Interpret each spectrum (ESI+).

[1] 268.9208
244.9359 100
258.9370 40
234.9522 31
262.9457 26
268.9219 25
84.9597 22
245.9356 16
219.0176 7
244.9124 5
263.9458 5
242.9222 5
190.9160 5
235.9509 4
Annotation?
Likely inorganic or metal-containing ion. Estimated probability 0.80. RT 13 s.

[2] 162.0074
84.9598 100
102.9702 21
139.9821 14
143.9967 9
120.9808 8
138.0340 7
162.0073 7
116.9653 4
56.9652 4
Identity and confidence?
Likely inorganic or metal-containing ion. Estimated probability 0.80. RT 13 s.

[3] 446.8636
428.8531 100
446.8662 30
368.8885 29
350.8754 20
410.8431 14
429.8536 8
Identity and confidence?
Likely inorganic or metal-containing ion. Estimated probability 0.80. RT 12 s.

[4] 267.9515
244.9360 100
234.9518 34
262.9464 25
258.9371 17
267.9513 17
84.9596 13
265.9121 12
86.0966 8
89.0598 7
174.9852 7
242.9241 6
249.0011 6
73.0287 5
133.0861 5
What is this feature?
Likely inorganic or metal-containing ion. Estimated probability 0.80. RT 12 s.

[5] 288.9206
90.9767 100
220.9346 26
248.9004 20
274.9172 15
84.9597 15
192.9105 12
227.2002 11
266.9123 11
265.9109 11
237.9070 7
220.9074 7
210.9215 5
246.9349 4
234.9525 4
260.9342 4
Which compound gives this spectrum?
Likely inorganic or metal-containing ion. Estimated probability 0.80. RT 11 s.

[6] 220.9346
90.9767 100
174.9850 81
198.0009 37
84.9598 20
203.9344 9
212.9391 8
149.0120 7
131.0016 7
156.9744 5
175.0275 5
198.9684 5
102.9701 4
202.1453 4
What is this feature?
Likely inorganic or metal-containing ion. Estimated probability 0.80. RT 13 s.

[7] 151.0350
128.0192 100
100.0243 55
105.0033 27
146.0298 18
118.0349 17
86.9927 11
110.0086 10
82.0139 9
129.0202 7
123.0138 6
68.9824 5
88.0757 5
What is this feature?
Likely magnesium adduct ion: MgC5H7N2O2+. Estimated probability 0.79. RT 16 s.

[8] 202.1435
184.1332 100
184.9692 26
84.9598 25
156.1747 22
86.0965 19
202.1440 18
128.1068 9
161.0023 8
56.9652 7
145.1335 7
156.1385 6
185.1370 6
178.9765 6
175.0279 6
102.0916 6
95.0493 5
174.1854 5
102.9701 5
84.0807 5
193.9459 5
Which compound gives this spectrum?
Best ion formula, uncertain: C10H20NO3+. Estimated probability 0.88. RT 12 s.
Peak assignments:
202.1440 precursor
184.1332 C10H18NO2+ loss of H2O
156.1385 C9H18NO+ loss of CH2O2
128.1068 C7H14NO+ loss of C3H6O2
102.0916 C5H12NO+
95.0493 C6H7O+
86.0965 C5H12N+
84.0807 C5H10N+

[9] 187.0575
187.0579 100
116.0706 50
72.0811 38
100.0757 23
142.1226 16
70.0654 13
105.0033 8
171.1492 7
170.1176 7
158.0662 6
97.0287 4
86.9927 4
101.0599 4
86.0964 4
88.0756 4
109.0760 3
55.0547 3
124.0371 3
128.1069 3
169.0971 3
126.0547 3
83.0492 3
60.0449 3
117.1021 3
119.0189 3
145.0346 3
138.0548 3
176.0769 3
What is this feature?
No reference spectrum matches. No confident formula. By mass alone: 101.0599 C5H9O2+, 55.0547 C4H7+. RT 17 s.

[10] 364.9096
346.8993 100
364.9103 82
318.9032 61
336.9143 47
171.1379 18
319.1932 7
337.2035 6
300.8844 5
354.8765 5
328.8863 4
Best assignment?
Likely inorganic or metal-containing ion. Estimated probability 0.80. RT 13 s.

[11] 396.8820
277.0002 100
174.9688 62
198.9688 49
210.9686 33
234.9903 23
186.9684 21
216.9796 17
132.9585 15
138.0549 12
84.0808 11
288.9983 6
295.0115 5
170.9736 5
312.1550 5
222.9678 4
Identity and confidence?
Likely inorganic or metal-containing ion. This scan alone may not settle the call. Estimated probability 0.78. RT 14 s.

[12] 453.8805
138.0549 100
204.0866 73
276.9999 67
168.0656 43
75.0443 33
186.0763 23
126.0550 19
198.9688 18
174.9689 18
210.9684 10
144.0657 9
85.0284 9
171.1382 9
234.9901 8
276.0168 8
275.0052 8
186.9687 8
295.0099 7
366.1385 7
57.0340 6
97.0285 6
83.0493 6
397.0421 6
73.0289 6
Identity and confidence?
Likely inorganic or metal-containing ion. This scan alone may not settle the call. Estimated probability 0.78. RT 14 s.

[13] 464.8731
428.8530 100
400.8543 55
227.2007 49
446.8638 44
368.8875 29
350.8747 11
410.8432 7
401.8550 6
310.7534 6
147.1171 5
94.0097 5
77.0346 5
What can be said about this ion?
Likely inorganic or metal-containing ion. Estimated probability 0.80. RT 11 s.

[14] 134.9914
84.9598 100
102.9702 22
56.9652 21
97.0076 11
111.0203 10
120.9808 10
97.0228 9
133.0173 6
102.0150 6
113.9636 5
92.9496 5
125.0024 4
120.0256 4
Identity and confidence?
Likely inorganic or metal-containing ion. This scan alone may not settle the call. Estimated probability 0.78. RT 12 s.

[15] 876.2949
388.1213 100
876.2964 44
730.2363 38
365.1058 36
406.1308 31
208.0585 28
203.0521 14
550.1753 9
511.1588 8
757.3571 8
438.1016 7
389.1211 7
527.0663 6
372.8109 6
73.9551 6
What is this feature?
Ion C32H55NNaO25+, likely [M+Na]+ of C32H55NO25; structure open. Likely class: Organooxygen compounds. Estimated probability 0.94. RT 16 s.
Peak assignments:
876.2964 precursor
730.2363 C26H45NNaO21+
406.1308 C14H25NNaO11+
388.1213 C14H23NNaO10+
365.1058 C12H22NaO11+
208.0585 C8H11NNaO4+
203.0521 C6H12NaO6+
Chance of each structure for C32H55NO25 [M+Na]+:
Lacto-N-fucopentaose V, CC(=O)NC1C(OC2C(O)C(CO)OC(OC(C(O)CO)C(OC3OC(C)C(O)C(O)C3O)C(O)C=O)C2O)OC(CO)C(O)C1OC1OC(CO)C(O)C(O)C1O (20%)
CC(=O)NC1C(OC2C(O)C(CO)OC(OC3C(CO)OC(O)C(O)C3OC3OC(C)C(O)C(O)C3O)C2O)OC(CO)C(O)C1OC1OC(CO)C(O)C(O)C1O (17%)
CC(=O)NC1C(OC2C(O)C(CO)OC(OC3C(CO)OC(O)C(O)C3O)C2O)OC(CO)C(OC2OC(C)C(O)C(O)C2O)C1OC1OC(CO)C(O)C(O)C1O (11%)
CC(=O)NC1C(OC2C(O)C(CO)OC(OC3C(CO)OC(OC4OC(C)C(O)C(O)C4O)C(O)C3O)C2O)OC(CO)C(O)C1OC1OC(CO)C(O)C(O)C1O (6%)
something else (46%)

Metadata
Organism: Homo sapiens
Mass spectrometer: Q Exactive
Study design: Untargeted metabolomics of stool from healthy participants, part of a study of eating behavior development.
Method: C18 RP-UHPLC, Q Exactive, positive mode
Material: stool
Extract: ethanol-water (9:1)
Clinical group: healthy
Project: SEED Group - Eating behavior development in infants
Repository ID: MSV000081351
